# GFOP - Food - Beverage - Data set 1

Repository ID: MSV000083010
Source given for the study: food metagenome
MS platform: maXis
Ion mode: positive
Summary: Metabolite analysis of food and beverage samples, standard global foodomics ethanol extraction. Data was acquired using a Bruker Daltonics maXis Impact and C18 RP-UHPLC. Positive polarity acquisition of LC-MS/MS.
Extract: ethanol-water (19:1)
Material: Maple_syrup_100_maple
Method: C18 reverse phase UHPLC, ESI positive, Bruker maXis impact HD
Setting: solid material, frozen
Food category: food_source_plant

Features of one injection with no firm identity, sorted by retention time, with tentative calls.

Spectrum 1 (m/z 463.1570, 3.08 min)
205.0478: I = 100 C9H10NaO4+
206.0492: I = 7
239.1274: I = 5 C11H20NaO4+
266.0759: I = 26
267.0807: I = 8
277.1050: I = 5 C13H18NaO5+ (loss of C8H10O5)
463.1584: I = 81 C21H28NaO10+ (precursor)
ID: Tentatively COc1cc(C(O)C(CO)Oc2c(OC)cc(C(O)C(O)CO)cc2OC)ccc1O or a related isomer (C21H28O10, [M+Na]+).
Candidates for C21H28O10 [M+Na]+, with the chance of each: COc1cc(C(O)C(CO)Oc2c(OC)cc(C(O)C(O)CO)cc2OC)ccc1O (0.48); something else (0.52)

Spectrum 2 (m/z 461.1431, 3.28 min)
177.0587: I = 15
205.0484: I = 100 C9H10NaO4+
206.0503: I = 14
223.0638: I = 4
266.0781: I = 19 C11H15NaO6+•
267.0792: I = 5
284.0858: I = 4
461.1460: I = 15 C21H26NaO10+ (precursor)
ID: C21H26NaO10+; most likely C21H26O10 as [M+Na]+. No structure assigned.
Candidates for C21H26O10 [M+Na]+, with the chance of each: COc1cc(C(=O)C(CO)Oc2c(OC)cc(C(O)C(O)CO)cc2OC)ccc1O (in silico) (0.13); something else (0.87)

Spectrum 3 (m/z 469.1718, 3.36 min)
95.0502: I = 12 C6H7O+
123.0451: I = 64 C7H7O2+
140.0482: I = 17 C7H8O3+•
155.0715: I = 71 C8H11O3+
156.0742: I = 9
167.0715: I = 28 C9H11O3+
181.0500: I = 27 C9H9O4+
183.0648: I = 100
184.0702: I = 11
208.0736: I = 18 C11H12O4+•
ID: The ion is C22H29O11+.

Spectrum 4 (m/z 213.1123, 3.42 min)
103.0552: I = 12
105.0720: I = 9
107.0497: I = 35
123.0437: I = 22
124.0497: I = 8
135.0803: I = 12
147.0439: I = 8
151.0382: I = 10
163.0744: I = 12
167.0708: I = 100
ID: Losses from the precursor: C2H6O to 167.0708. Low-mass fragments fit 107.0497 C7H7O+. Candidate ion formulas, none certain: C11H17O4+ (score 0.25, explains 36%). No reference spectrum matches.

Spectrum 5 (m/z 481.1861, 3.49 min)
137.0602: I = 100 C8H9O2+
138.0641: I = 8
161.0594: I = 7
253.0877: I = 7 C16H13O3+
265.0869: I = 31 C17H13O3+
271.1003: I = 7
285.1112: I = 16
297.1129: I = 31 C18H17O4+ (loss of C9H12O4)
315.1228: I = 9 C18H19O5+ (loss of C9H10O3)
318.1926: I = 11
ID: Tentative composition C27H29O8+.

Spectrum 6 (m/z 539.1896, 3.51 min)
137.0596: I = 16 C8H9O2+
161.0644: I = 3
167.0712: I = 6 C9H11O3+
175.0372: I = 15 C8H8NaO3+
206.0568: I = 4 C9H11NaO4+•
285.1104: I = 4 C15H18NaO4+
309.1320: I = 4 C14H22NaO6+
404.1457: I = 4 C19H25NaO8+•
536.1837: I = 7
539.1899: I = 100 C27H32NaO10+ (precursor)
ID: Tentative composition C27H32NaO10+.

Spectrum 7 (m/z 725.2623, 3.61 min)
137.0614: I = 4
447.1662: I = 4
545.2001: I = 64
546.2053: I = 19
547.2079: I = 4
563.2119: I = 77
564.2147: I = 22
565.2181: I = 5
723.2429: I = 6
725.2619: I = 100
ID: Losses from the precursor: C6H10O5 to 563.2119, C6H12O6 to 545.2001. Formula: undetermined. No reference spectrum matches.

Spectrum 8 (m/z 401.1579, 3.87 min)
137.0588: I = 5 C6H10NaO2+
149.0573: I = 5 C7H10NaO2+
150.0681: I = 3 C9H10O2+•
161.0554: I = 4
163.0712: I = 4
167.0706: I = 4 C9H11O3+
189.0553: I = 3 C11H9O3+
204.0768: I = 18 C10H13NaO3+•
209.0481: I = 5
401.1578: I = 100 C20H26NaO7+ (precursor)
ID: Tentative composition C20H26NaO7+.

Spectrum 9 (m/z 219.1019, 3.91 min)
129.0704: I = 61 C10H9+ (loss of C3H6O3)
131.0484: I = 28
131.0865: I = 33 C10H11+ (loss of C3H4O3)
141.0704: I = 53 C11H9+ (loss of C2H6O3)
145.0654: I = 50 C10H9O+ (loss of C3H6O2)
158.0725: I = 56 C11H10O+•
174.0673: I = 82
175.0749: I = 100
186.0685: I = 27 C12H10O2+•
189.0918: I = 32 C12H13O2+ (loss of CH2O)
ID: C13H15O3+; most likely C13H16O4 as [M+H-H2O]+. No structure assigned. This scan alone may not settle the call.
Candidates for C13H16O4 [M+H-H2O]+, with the chance of each: COc1cc(C2OCC3COCC32)ccc1O (0.36); COc1cc(C23COCC2COC3)ccc1O (0.13); something else (0.51)

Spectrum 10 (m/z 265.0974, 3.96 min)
167.0639: I = 10
185.0721: I = 11 C11H9N2O+ (loss of C5H4O)
205.0784: I = 7
206.0842: I = 98 C14H10N2+•
207.0914: I = 25
219.0929: I = 33 C15H11N2+ (loss of CH2O2)
235.0869: I = 10 C15H11N2O+ (loss of CH2O)
247.0858: I = 35
248.0923: I = 12
265.0980: I = 100 C16H13N2O2+ (precursor)
ID: Tentative composition C16H13N2O2+. This spectrum alone may not be enough to confirm it.
Candidates for C16H12N2O2 [M+H]+, with the chance of each: Perlolyrine, OCc1ccc(-c2nccc3c2[nH]c2ccccc23)o1 (0.25); [2-(9H-pyrido[3,4-b]indol-1-yl)furan-3-yl]methanol, OCc1ccoc1-c1nccc2c1[nH]c1ccccc12 (0.17); OCc1ccc(-c2nccc3[nH]c4ccccc4c23)o1 (0.05); something else (0.53)

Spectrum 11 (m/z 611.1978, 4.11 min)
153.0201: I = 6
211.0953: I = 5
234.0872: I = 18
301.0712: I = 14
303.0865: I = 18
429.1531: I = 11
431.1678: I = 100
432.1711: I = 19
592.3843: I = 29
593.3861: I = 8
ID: The ion is C28H35O15+. This scan alone may not settle the call.

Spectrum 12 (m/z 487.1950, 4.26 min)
167.0712: I = 56 C9H11O3+
168.0766: I = 9
189.0537: I = 40 C9H10NaO3+
203.0687: I = 12 C10H12NaO3+
217.0847: I = 11 C11H14NaO3+
291.1208: I = 16 C14H20NaO5+ (loss of C10H12O4)
412.1511: I = 48 C21H25NaO7+•
413.1505: I = 13
414.1654: I = 58 C21H27NaO7+•
487.1951: I = 100 C24H32NaO9+ (precursor)
ID: Tentative composition C24H32NaO9+.
Candidates for C24H32O9 [M+Na]+, with the chance of each: COc1cc(C2Oc3c(OC)cc(CCCO)cc3C2CO)cc(OC)c1OC(CO)CO (0.13); COCC(Cc1cc(OC)c(O)c(OC)c1)C(O)(COC)Cc1cc(OC)c2c(c1)OCO2 (in silico) (0.03); something else (0.84)

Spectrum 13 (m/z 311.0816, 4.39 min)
92.0505: I = 20 C6H6N+
108.0450: I = 37 C6H6NO+
154.0613: I = 13 C6H8N3O2+ (loss of C6H7NO2S)
155.0690: I = 8
156.0117: I = 40 C6H6NO2S+ (loss of C6H9N3O2)
156.0772: I = 100 C6H10N3O2+ (loss of C6H5NO2S)
157.0802: I = 7
218.0231: I = 7 C6H8N3O4S+ (loss of C6H7N)
245.1039: I = 11 C12H13N4O2+ (loss of H2O2S)
311.0811: I = 18 C12H15N4O4S+ (precursor)
ID: [M+H]+ of C12H14N4O4S, probably Sulfadimethoxine, COc1cc(NS(=O)(=O)c2ccc(N)cc2)nc(OC)n1. Likely class: Benzene and substituted derivatives.
Candidates for C12H14N4O4S [M+H]+, with the chance of each: Sulfadimethoxine, COc1cc(NS(=O)(=O)c2ccc(N)cc2)nc(OC)n1 (0.79); sulphamoprine, COc1cc(OC)nc(NS(=O)(=O)c2ccc(N)cc2)n1 (0.09); Sulfadoxine, COc1ncnc(NS(=O)(=O)c2ccc(N)cc2)c1OC (0.05); something else (0.07)

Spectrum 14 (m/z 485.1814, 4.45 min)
133.0285: I = 36 C8H5O2+
137.0601: I = 100 C8H9O2+
138.0634: I = 13
149.0597: I = 4 C9H9O2+
151.0396: I = 37 C8H7O3+
152.0448: I = 5
165.0533: I = 21 C7H10NaO3+
289.1080: I = 47 C16H17O5+ (loss of C8H13NaO4)
290.1132: I = 5
457.2097: I = 4
ID: C24H30NaO9+; most likely C24H30O9 as [M+Na]+. No structure assigned. This scan alone may not settle the call.

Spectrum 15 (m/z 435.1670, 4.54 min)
137.0630: I = 8
153.0576: I = 12
167.0719: I = 28 C9H11O3+
175.0748: I = 17
181.0508: I = 100 C9H9O4+
182.0543: I = 8
203.0702: I = 11
211.0956: I = 13
233.0803: I = 10
235.0968: I = 23 C13H15O4+
ID: [M+H]+ of C22H26O9; best candidate, uncertain: Ciwujiatone, COc1cc(C(=O)C2COC(c3cc(OC)c(O)c(OC)c3)C2CO)cc(OC)c1O.
Candidates for C22H26O9 [M+H]+, with the chance of each: Ciwujiatone, COc1cc(C(=O)C2COC(c3cc(OC)c(O)c(OC)c3)C2CO)cc(OC)c1O (0.57); something else (0.43)
